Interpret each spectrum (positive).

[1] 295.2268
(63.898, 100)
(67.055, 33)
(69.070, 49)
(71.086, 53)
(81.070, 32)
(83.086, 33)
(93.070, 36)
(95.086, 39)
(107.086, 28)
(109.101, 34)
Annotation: By mass alone: 109.101 C8H13+, 107.086 C8H11+, 95.086 C7H11+, 93.070 C7H9+, 83.086 C6H11+, 81.070 C6H9+, 71.086 C5H11+, 69.070 C5H9+, 67.055 C5H7+. RT = 8.6 min

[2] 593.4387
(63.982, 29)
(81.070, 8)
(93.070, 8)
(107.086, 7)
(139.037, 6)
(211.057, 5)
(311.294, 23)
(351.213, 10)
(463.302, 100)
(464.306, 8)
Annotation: By mass alone: 107.086 C8H11+, 93.070 C7H9+, 81.070 C6H9+. RT = 8.6 min

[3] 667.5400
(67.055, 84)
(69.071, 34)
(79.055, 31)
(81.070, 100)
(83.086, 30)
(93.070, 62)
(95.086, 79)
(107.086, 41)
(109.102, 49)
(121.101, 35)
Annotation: By mass alone: 121.101 C9H13+, 109.102 C8H13+, 107.086 C8H11+, 95.086 C7H11+, 93.070 C7H9+, 83.086 C6H11+, 81.070 C6H9+, 79.055 C6H7+, 69.071 C5H9+, 67.055 C5H7+. RT = 8.7 min

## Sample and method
Organism: Euphorbiaceae
Acquired on: Q-Exactive Plus
Preparation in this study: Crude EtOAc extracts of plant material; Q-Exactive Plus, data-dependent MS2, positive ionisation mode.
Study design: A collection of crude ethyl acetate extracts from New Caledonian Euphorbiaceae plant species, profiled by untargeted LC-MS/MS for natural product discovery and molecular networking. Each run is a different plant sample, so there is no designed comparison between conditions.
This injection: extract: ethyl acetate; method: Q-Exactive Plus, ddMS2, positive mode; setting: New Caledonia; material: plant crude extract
Dataset: New Caledonian Euphorbiaceae part1
